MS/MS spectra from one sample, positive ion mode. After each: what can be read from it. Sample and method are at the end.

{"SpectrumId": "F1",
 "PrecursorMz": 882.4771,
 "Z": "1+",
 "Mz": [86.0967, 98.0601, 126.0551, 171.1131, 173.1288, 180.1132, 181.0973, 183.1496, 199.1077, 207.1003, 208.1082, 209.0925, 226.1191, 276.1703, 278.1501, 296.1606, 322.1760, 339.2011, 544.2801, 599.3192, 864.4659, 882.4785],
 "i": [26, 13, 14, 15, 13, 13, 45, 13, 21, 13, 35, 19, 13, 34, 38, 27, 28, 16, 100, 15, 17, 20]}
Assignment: Mass differences fit H2O to 864.4659. Fragments with one fitting formula: 86.0967 C5H12N+. Elutes at 154 s.

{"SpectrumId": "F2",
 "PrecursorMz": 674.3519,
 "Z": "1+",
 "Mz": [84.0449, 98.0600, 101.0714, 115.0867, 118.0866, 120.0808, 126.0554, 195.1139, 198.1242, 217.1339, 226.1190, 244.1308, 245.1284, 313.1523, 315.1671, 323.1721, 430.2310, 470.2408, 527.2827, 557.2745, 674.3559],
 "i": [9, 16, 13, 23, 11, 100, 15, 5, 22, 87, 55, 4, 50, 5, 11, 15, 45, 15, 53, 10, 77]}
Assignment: Likely CC(C)C(NC(=O)C(CO)NC(=O)C(CCC(N)=O)NC(=O)C1CCCN1C(=O)C1CCCN1C(=O)C(N)Cc1ccccc1)C(=O)O or a close isomer (C32H47N7O9, [M+H]+). Likely class: Polypeptides. Elutes at 156 s.
Candidates for C32H47N7O9 [M+H]+, with the chance of each: CC(C)C(NC(=O)C(CO)NC(=O)C(CCC(N)=O)NC(=O)C1CCCN1C(=O)C1CCCN1C(=O)C(N)Cc1ccccc1)C(=O)O, p=75% | not listed, p=25%
Assigned peaks: 674.3559: C32H48N7O9+ precursor | 527.2827: C23H39N6O8+ | 430.2310: C18H32N5O7+ | 245.1284: C14H17N2O2+ | 226.1190: C10H16N3O3+ | 217.1339: C13H17N2O+ | 198.1242: C9H16N3O2+ | 195.1139: C10H15N2O2+ | 126.0554: C6H8NO2+ | 120.0808: C8H10N+ | 118.0866: C5H12NO2+ | 115.0867: C5H11N2O+ | 101.0714: C4H9N2O+ | 98.0600: C5H8NO+ | 84.0449: C4H6NO+

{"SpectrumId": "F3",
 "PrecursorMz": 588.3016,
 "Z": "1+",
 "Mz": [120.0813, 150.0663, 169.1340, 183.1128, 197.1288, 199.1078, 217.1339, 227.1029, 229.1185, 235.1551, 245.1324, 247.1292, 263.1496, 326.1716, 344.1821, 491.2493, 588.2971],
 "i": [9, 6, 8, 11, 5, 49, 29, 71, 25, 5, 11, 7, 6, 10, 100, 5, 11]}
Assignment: Ion C29H42N5O8+, likely [M+H]+ of C29H41N5O8; structure open. Elutes at 157 s.
Candidates for C29H41N5O8 [M+H]+, with the chance of each: CC(C)C(NC(=O)C(CCC(=O)O)NC(=O)C1CCCN1C(=O)C(Cc1ccccc1)NC(=O)C1CCCN1)C(=O)O (in silico), p=22% | not listed, p=78%
Assigned peaks: 588.2971: C29H42N5O8+ precursor | 491.2493: C24H35N4O7+ (loss of C5H7NO) | 344.1821: C15H26N3O6+ | 326.1716: C15H24N3O5+ | 247.1292: C10H19N2O5+ | 245.1324: C19H17+ | 229.1185: C10H17N2O4+ | 227.1029: C10H15N2O4+ | 217.1339: C13H17N2O+ | 199.1078: C9H15N2O3+ | 197.1288: C10H17N2O2+ | 183.1128: C9H15N2O2+ | 169.1340: C9H17N2O+ | 150.0663: C7H8N3O+ | 120.0813: C8H10N+

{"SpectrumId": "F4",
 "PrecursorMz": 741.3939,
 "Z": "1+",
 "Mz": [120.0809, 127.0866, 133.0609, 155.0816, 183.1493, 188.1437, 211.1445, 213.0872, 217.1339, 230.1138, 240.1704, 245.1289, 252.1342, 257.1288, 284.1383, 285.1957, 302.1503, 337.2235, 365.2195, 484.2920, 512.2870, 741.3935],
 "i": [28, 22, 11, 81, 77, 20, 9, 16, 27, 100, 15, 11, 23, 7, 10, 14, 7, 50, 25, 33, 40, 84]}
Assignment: Ion C36H53N8O9+, likely [M+H]+ of C36H52N8O9; structure open. Elutes at 158 s.
Candidates for C36H52N8O9 [M+H]+, with the chance of each: CCC(C)C(NC(=O)C1CCCN1C(=O)CNC(=O)C1CCCN1C(=O)C(N)Cc1ccccc1)C(=O)N1CCCC1C(=O)NC(CC(N)=O)C(=O)O, p=47% | not listed, p=53%
Assigned peaks: 741.3935: C36H53N8O9+ precursor | 302.1503: C16H20N3O3+ | 285.1957: C18H25N2O+ | 257.1288: C15H17N2O2+ | 252.1342: C12H18N3O3+ | 245.1289: C14H17N2O2+ | 240.1704: C12H22N3O2+ | 217.1339: C13H17N2O+ | 211.1445: C11H19N2O2+ | 188.1437: C13H18N+ | 183.1493: C10H19N2O+ | 155.0816: C7H11N2O2+ | 133.0609: C4H9N2O3+ | 127.0866: C6H11N2O+ | 120.0809: C8H10N+

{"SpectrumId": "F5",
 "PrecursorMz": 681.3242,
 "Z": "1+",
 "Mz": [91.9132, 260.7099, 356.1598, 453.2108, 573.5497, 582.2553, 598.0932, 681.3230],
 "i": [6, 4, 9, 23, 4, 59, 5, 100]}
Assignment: Ion C32H46N6NaO9+, likely [M+Na]+ of C32H46N6O9; structure open. This scan alone may not settle the call. Elutes at 160 s.

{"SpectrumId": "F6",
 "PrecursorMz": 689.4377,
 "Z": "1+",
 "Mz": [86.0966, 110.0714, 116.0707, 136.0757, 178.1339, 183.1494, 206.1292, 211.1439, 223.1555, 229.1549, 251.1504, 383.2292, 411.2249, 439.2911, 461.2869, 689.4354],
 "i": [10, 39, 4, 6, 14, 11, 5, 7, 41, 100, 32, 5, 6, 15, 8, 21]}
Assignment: Tentatively CC(C)CC(NC(=O)C1CCCN1C(=O)C(CC(C)C)NC(=O)C1CCCN1C(=O)C(CC(C)C)NC(=O)C(N)Cc1cnc[nH]1)C(=O)O or a related isomer (C34H56N8O7, [M+H]+). Elutes at 163 s.
Candidates for C34H56N8O7 [M+H]+, with the chance of each: CC(C)CC(NC(=O)C1CCCN1C(=O)C(CC(C)C)NC(=O)C1CCCN1C(=O)C(CC(C)C)NC(=O)C(N)Cc1cnc[nH]1)C(=O)O, p=31% | CC(C)CC(N)C(=O)NC(Cc1cnc[nH]1)C(=O)NC(CC(C)C)C(=O)N1CCCC1C(=O)NC(CC(C)C)C(=O)N1CCCC1C(=O)O, p=4% | not listed, p=65%
Assigned peaks: 689.4354: C34H57N8O7+ precursor | 461.2869: C23H37N6O4+ | 229.1549: C11H21N2O3+ | 211.1439: C11H19N2O2+ | 206.1292: C11H16N3O+ | 183.1494: C10H19N2O+ | 178.1339: C10H16N3+ | 136.0757: C8H10NO+ | 116.0707: C5H10NO2+ | 110.0714: C5H8N3+ | 86.0966: C5H12N+

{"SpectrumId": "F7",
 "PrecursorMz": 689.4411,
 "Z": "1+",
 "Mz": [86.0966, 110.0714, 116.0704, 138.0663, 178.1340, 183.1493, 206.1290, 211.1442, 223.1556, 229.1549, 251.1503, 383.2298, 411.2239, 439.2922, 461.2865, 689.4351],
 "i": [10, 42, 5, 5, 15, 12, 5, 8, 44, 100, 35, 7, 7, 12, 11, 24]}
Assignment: Tentatively CC(C)CC(NC(=O)C1CCCN1C(=O)C(CC(C)C)NC(=O)C1CCCN1C(=O)C(CC(C)C)NC(=O)C(N)Cc1cnc[nH]1)C(=O)O or a related isomer (C34H56N8O7, [M+H]+). Elutes at 163 s.
Candidates for C34H56N8O7 [M+H]+, with the chance of each: CC(C)CC(NC(=O)C1CCCN1C(=O)C(CC(C)C)NC(=O)C1CCCN1C(=O)C(CC(C)C)NC(=O)C(N)Cc1cnc[nH]1)C(=O)O, p=31% | CC(C)CC(N)C(=O)NC(Cc1cnc[nH]1)C(=O)NC(CC(C)C)C(=O)N1CCCC1C(=O)NC(CC(C)C)C(=O)N1CCCC1C(=O)O, p=4% | not listed, p=65%
Assigned peaks: 689.4351: C34H57N8O7+ precursor | 229.1549: C11H21N2O3+ | 211.1442: C11H19N2O2+ | 206.1290: C11H16N3O+ | 183.1493: C10H19N2O+ | 178.1340: C10H16N3+ | 138.0663: C6H8N3O+ | 116.0704: C5H10NO2+ | 110.0714: C5H8N3+ | 86.0966: C5H12N+

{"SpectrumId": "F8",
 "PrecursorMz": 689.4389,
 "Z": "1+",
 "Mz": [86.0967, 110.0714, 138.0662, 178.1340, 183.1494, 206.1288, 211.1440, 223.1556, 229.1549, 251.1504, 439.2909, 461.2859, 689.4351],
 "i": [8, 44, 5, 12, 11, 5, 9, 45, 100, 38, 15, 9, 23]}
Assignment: Tentatively CC(C)CC(NC(=O)C1CCCN1C(=O)C(CC(C)C)NC(=O)C1CCCN1C(=O)C(CC(C)C)NC(=O)C(N)Cc1cnc[nH]1)C(=O)O or a related isomer (C34H56N8O7, [M+H]+). Elutes at 164 s.
Candidates for C34H56N8O7 [M+H]+, with the chance of each: CC(C)CC(NC(=O)C1CCCN1C(=O)C(CC(C)C)NC(=O)C1CCCN1C(=O)C(CC(C)C)NC(=O)C(N)Cc1cnc[nH]1)C(=O)O, p=31% | CC(C)CC(N)C(=O)NC(Cc1cnc[nH]1)C(=O)NC(CC(C)C)C(=O)N1CCCC1C(=O)NC(CC(C)C)C(=O)N1CCCC1C(=O)O, p=4% | not listed, p=65%
Assigned peaks: 689.4351: C34H57N8O7+ precursor | 229.1549: C11H21N2O3+ | 211.1440: C11H19N2O2+ | 206.1288: C11H16N3O+ | 183.1494: C10H19N2O+ | 178.1340: C10H16N3+ | 138.0662: C6H8N3O+ | 110.0714: C5H8N3+ | 86.0967: C5H12N+

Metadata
The study covers: Pseudomonas, Bacillus
Mass spectrometer: Q Exactive
Time: 48 hours
Study: Pseud Bac timecourse
